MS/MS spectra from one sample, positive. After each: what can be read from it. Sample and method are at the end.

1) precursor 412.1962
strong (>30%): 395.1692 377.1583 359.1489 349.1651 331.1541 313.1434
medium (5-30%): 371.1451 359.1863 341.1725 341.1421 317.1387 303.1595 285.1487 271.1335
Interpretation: Likely formula C20H26O8 ([M+NH4]+, ion C20H30NO8+). tR 344 s.
Assigned peaks: 359.1489 C20H23O6+ (2 H2O + NH3 lost); 349.1651 C19H25O6+ (CH5NO2 lost); 331.1541 C19H23O5+ (CH7NO3 lost); 317.1387 C18H21O5+ (C2H9NO3 lost); 313.1434 C19H21O4+ (CH9NO4 lost); 303.1595 C18H23O4+ (C2H7NO4 lost); 285.1487 C18H21O3+ (C2H9NO5 lost); 271.1335 C17H19O3+ (C3H11NO5 lost)

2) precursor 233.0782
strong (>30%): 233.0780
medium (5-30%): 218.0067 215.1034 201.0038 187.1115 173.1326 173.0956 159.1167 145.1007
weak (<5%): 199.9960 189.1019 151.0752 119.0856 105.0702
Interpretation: Tentative composition C11H14NaO4+. This scan alone may not settle the call. tR 345 s.

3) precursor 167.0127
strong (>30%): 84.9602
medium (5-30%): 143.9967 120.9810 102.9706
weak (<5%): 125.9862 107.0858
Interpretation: Reads as inorganic or metal-containing ion. tR 346 s.

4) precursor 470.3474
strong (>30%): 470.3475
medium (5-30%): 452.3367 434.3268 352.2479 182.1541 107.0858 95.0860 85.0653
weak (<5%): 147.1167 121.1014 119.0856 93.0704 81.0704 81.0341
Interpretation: Ion formula C26H48NO6+; adduct and structure open. tR 346 s.
Assigned peaks: 470.3475 precursor; 434.3268 C26H44NO4+ (2 H2O lost); 182.1541 C11H20NO+; 147.1167 C11H15+; 121.1014 C9H13+; 119.0856 C9H11+; 107.0858 C8H11+; 95.0860 C7H11+; 93.0704 C7H9+; 85.0653 C5H9O+; 81.0704 C6H9+; 81.0341 C5H5O+

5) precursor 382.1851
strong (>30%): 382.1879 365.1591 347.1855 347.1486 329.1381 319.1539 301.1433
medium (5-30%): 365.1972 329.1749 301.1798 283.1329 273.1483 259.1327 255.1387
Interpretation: Likely formula C19H24O7 ([M+NH4]+, ion C19H28NO7+). tR 348 s.

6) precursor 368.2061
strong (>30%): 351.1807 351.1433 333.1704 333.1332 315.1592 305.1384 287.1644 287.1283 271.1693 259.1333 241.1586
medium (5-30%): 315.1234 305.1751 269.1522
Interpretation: Ion formula C19H30NO6+; adduct and structure open. tR 350 s.
Assigned peaks: 351.1807 C19H27O6+ (NH3 lost); 333.1704 C19H25O5+ (H2O + NH3 lost); 315.1592 C19H23O4+ (2 H2O + NH3 lost); 305.1751 C18H25O4+ (CH5NO2 lost); 305.1384 C17H21O5+ (C2H9NO lost); 287.1644 C18H23O3+ (CH7NO3 lost); 287.1283 C17H19O4+ (C2H11NO2 lost); 271.1693 C18H23O2+ (CH7NO4 lost); 259.1333 C16H19O3+ (C3H11NO3 lost); 241.1586 C17H21O+ (C2H9NO5 lost)

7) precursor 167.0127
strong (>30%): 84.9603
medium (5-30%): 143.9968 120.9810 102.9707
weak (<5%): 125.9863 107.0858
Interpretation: Reads as inorganic or metal-containing ion. tR 351 s.

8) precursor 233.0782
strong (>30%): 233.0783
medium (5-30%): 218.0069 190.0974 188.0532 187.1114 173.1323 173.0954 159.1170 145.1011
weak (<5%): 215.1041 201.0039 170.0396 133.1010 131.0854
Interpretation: Likely formula C11H14O4 ([M+Na]+, ion C11H14NaO4+). tR 352 s.

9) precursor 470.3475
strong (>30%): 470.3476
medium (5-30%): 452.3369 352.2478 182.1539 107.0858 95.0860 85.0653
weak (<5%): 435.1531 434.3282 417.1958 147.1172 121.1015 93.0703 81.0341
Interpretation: [M+H]+ of C26H47NO6; a weak lead is CCCCC(O)C(O)C=CC=C(CCCCC1NC(C)CCCC1CC(=O)O)CC(O)CO or something close to it. tR 353 s.
Possible structures for C26H47NO6 [M+H]+ (probability): CCCCC(O)C(O)C=CC=C(CCCCC1NC(C)CCCC1CC(=O)O)CC(O)CO 0.34; not listed 0.66
Assigned peaks: 470.3476 precursor; 452.3369 C26H46NO5+ (H2O lost); 434.3282 C26H44NO4+ (2 H2O lost); 182.1539 C11H20NO+; 147.1172 C11H15+; 121.1015 C9H13+; 107.0858 C8H11+; 95.0860 C7H11+; 93.0703 C7H9+; 85.0653 C5H9O+; 81.0341 C5H5O+

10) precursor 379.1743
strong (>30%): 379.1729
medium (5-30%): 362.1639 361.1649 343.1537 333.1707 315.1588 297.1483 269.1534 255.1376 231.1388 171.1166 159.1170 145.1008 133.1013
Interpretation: Neutral losses: H2O to 361.1649, 2 H2O to 343.1537, CH2O2 to 333.1707, CH2O2 + H2O to 315.1588. By mass alone: 159.1170 C12H15+, 133.1013 C10H13+. No formula scored well. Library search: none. tR 354 s.

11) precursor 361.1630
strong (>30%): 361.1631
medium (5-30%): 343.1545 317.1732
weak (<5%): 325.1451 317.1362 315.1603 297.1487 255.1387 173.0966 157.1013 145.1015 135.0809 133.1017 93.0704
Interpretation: Tentative composition C18H26NaO6+. tR 354 s.
Assigned peaks: 361.1631 precursor; 317.1732 C17H26NaO4+ (CO2 lost); 317.1362 C16H22NaO5+ (C2H4O lost); 255.1387 C17H19O2+ (CH7NaO4 lost); 173.0966 C12H13O+ (C6H13NaO5 lost); 157.1013 C12H13+; 145.1015 C11H13+; 135.0809 C9H11O+; 133.1017 C10H13+; 93.0704 C7H9+

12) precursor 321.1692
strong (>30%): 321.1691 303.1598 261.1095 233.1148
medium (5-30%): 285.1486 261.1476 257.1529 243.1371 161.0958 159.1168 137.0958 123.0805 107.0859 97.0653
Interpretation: Likely formula C18H24O5 ([M+H]+, ion C18H25O5+). tR 355 s.

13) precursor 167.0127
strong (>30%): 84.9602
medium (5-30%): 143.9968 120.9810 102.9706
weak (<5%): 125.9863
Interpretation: Reads as inorganic or metal-containing ion. tR 358 s.

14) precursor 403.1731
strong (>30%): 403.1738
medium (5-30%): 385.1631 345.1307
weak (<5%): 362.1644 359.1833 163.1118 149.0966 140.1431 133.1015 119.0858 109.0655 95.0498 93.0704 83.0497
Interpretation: Likely formula C20H28O7 ([M+Na]+, ion C20H28NaO7+). This scan alone may not settle the call. tR 358 s.
Assigned peaks: 403.1738 precursor; 385.1631 C20H26NaO6+ (H2O lost); 359.1833 C19H28NaO5+ (CO2 lost); 345.1307 C17H22NaO6+ (C3H6O lost); 163.1118 C11H15O+; 149.0966 C10H13O+; 133.1015 C10H13+; 119.0858 C9H11+; 109.0655 C7H9O+; 95.0498 C6H7O+; 93.0704 C7H9+; 83.0497 C5H7O+

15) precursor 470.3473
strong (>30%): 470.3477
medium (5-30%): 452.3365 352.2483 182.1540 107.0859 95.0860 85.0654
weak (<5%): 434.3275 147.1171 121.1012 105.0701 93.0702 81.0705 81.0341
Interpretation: Ion formula C26H48NO6+; adduct and structure open. tR 359 s.
Assigned peaks: 470.3477 precursor; 434.3275 C26H44NO4+ (2 H2O lost); 352.2483 C20H34NO4+ (C6H14O2 lost); 182.1540 C11H20NO+; 147.1171 C11H15+; 121.1012 C9H13+; 107.0859 C8H11+; 105.0701 C8H9+; 95.0860 C7H11+; 93.0702 C7H9+; 85.0654 C5H9O+; 81.0705 C6H9+; 81.0341 C5H5O+

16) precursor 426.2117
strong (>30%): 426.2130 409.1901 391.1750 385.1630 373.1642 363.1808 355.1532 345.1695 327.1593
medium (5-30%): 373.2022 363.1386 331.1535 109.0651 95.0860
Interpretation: Likely formula C21H28O8 ([M+NH4]+, ion C21H32NO8+). tR 359 s.
Assigned peaks: 426.2130 precursor; 391.1750 C21H27O7+ (H2O + NH3 lost); 363.1808 C20H27O6+ (CH5NO2 lost); 345.1695 C20H25O5+ (CH7NO3 lost); 327.1593 C20H23O4+ (CH9NO4 lost); 109.0651 C7H9O+; 95.0860 C7H11+

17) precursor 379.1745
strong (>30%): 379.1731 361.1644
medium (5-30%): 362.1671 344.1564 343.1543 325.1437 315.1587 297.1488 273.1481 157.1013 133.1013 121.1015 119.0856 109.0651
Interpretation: Neutral losses: H2O to 361.1644, 2 H2O to 343.1543, 3 H2O to 325.1437, CH2O2 + H2O to 315.1587. By mass alone: 157.1013 C12H13+, 133.1013 C10H13+, 121.1015 C9H13+, 119.0856 C9H11+, 109.0651 C7H9O+. No formula scored well. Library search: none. tR 360 s.

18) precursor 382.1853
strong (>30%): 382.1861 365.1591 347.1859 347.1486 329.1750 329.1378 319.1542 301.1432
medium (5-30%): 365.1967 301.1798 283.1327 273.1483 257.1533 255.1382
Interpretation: Likely formula C19H24O7 ([M+NH4]+, ion C19H28NO7+). tR 361 s.

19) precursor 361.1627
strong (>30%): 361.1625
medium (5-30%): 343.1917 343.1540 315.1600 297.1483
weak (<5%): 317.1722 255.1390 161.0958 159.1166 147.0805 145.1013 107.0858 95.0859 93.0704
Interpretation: Tentative composition C18H26NaO6+. tR 361 s.
Assigned peaks: 361.1625 precursor; 317.1722 C17H26NaO4+ (CO2 lost); 255.1390 C17H19O2+ (CH7NaO4 lost); 161.0958 C11H13O+; 159.1166 C12H15+; 147.0805 C10H11O+; 145.1013 C11H13+; 107.0858 C8H11+; 95.0859 C7H11+; 93.0704 C7H9+

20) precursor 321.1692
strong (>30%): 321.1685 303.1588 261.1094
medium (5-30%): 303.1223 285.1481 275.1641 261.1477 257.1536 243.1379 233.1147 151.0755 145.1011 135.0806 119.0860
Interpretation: Neutral losses: H2O to 303.1588, 2 H2O to 285.1481, CH2O2 to 275.1641, CH2O2 + H2O to 257.1536. By mass alone: 145.1011 C11H13+, 135.0806 C9H11O+, 119.0860 C9H11+. No formula scored well. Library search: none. tR 362 s.

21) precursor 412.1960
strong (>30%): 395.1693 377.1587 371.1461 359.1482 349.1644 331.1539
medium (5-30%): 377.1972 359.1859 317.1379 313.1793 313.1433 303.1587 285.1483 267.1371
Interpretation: Likely formula C20H26O8 ([M+NH4]+, ion C20H30NO8+). tR 363 s.

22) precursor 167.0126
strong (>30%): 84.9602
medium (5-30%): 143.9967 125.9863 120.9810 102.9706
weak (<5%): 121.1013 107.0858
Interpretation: Reads as inorganic or metal-containing ion. tR 363 s.

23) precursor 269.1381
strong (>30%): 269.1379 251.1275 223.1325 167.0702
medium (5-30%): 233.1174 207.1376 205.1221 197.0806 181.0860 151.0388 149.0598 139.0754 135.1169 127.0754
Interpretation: Likely formula C14H20O5 ([M+H]+, ion C14H21O5+). tR 365 s.
Assigned peaks: 269.1379 precursor; 251.1275 C14H19O4+ (H2O lost); 233.1174 C14H17O3+ (2 H2O lost); 223.1325 C13H19O3+ (CH2O2 lost); 207.1376 C13H19O2+ (CH2O3 lost); 205.1221 C13H17O2+ (CH2O2 + H2O lost); 197.0806 C10H13O4+ (C4H8O lost); 181.0860 C10H13O3+ (C4H8O2 lost); 167.0702 C9H11O3+ (C5H10O2 lost); 151.0388 C8H7O3+ (C6H14O2 lost); 149.0598 C9H9O2+ (C5H12O3 lost); 139.0754 C8H11O2+ (C6H10O3 lost); 135.1169 C10H15+ (C4H6O5 lost); 127.0754 C7H11O2+ (C7H10O3 lost)

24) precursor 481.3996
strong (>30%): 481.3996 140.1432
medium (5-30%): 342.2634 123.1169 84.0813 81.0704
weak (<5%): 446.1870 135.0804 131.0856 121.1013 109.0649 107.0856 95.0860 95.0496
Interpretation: Likely Bis(2,2,6,6-tetramethyl-4-piperidyl)sebacate, CC1(C)CC(OC(=O)CCCCCCCCC(=O)OC2CC(C)(C)NC(C)(C)C2)CC(C)(C)N1 (C28H52N2O4, [M+H]+). Likely class: Fatty Acyls. tR 366 s.
Possible structures for C28H52N2O4 [M+H]+ (probability): Bis(2,2,6,6-tetramethyl-4-piperidyl)sebacate, CC1(C)CC(OC(=O)CCCCCCCCC(=O)OC2CC(C)(C)NC(C)(C)C2)CC(C)(C)N1 0.76; not listed 0.24
Assigned peaks: 481.3996 precursor; 140.1432 C9H18N+ (*C1CC(C)(C)NC(C)(C)C1); 135.0804 C9H11O+; 131.0856 C10H11+; 123.1169 C9H15+; 121.1013 C9H13+; 109.0649 C7H9O+; 107.0856 C8H11+; 95.0860 C7H11+; 95.0496 C6H7O+; 84.0813 C5H10N+ tetrahydropyridinium (piperidine type); 81.0704 C6H9+

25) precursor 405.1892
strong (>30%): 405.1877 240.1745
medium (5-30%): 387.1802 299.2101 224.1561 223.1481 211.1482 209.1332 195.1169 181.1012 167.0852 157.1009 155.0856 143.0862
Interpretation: Tentative composition C22H29O7+. This scan alone may not settle the call. tR 368 s.
Assigned peaks: 405.1877 precursor; 387.1802 C22H27O6+ (H2O lost); 224.1561 C17H20+•; 223.1481 C17H19+ (C5H10O7 lost); 211.1482 C16H19+ (C6H10O7 lost); 209.1332 C16H17+ (C6H12O7 lost); 195.1169 C15H15+; 181.1012 C14H13+; 167.0852 C13H11+; 157.1009 C12H13+; 155.0856 C12H11+; 143.0862 C11H11+

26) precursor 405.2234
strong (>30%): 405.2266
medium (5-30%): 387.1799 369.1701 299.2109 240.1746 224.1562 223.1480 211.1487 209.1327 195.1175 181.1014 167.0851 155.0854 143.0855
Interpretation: By mass alone: 143.0855 C11H11+. No formula scored well. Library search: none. tR 368 s.

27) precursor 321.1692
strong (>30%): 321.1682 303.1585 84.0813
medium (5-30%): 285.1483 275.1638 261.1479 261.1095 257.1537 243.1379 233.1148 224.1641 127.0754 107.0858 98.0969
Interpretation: Neutral losses: H2O to 303.1585, 2 H2O to 285.1483, C2H4O2 to 261.1479, CH2O2 + H2O to 257.1537. By mass alone: 127.0754 C7H11O2+, 107.0858 C8H11+, 98.0969 C6H12N+, 84.0813 C5H10N+. Often a marker: 84.0813 (lysine or pipecolate immonium); isomers are possible. No formula scored well. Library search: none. tR 369 s.

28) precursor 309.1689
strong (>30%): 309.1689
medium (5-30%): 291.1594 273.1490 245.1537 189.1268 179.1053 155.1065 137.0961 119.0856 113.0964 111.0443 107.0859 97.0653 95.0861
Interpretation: Tentative composition C17H25O5+. tR 370 s.
Assigned peaks: 309.1689 precursor; 291.1594 C17H23O4+ (H2O lost); 273.1490 C17H21O3+ (2 H2O lost); 245.1537 C16H21O2+ (CH2O2 + H2O lost); 155.1065 C9H15O2+ (C8H10O3 lost); 137.0961 C9H13O+ (C8H12O4 lost); 119.0856 C9H11+ (C8H14O5 lost); 113.0964 C7H13O+ (C10H12O4 lost); 111.0443 C6H7O2+ (C11H18O3 lost); 107.0859 C8H11+; 97.0653 C6H9O+; 95.0861 C7H11+

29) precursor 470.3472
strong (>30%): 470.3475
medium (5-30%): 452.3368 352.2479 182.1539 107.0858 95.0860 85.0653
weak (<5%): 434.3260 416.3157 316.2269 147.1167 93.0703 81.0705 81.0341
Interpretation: [M+H]+ of C26H47NO6; a weak lead is CCCCC(O)C(O)C=CC=C(CCCCC1NC(C)CCCC1CC(=O)O)CC(O)CO or something close to it. tR 371 s.
Possible structures for C26H47NO6 [M+H]+ (probability): CCCCC(O)C(O)C=CC=C(CCCCC1NC(C)CCCC1CC(=O)O)CC(O)CO 0.34; not listed 0.66
Assigned peaks: 470.3475 precursor; 452.3368 C26H46NO5+ (H2O lost); 416.3157 C26H42NO3+ (3 H2O lost); 182.1539 C11H20NO+; 147.1167 C11H15+; 107.0858 C8H11+; 95.0860 C7H11+; 93.0703 C7H9+; 85.0653 C5H9O+; 81.0705 C6H9+; 81.0341 C5H5O+

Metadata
Source given for the study: environmental samples
Acquired on: Q Exactive
Preparation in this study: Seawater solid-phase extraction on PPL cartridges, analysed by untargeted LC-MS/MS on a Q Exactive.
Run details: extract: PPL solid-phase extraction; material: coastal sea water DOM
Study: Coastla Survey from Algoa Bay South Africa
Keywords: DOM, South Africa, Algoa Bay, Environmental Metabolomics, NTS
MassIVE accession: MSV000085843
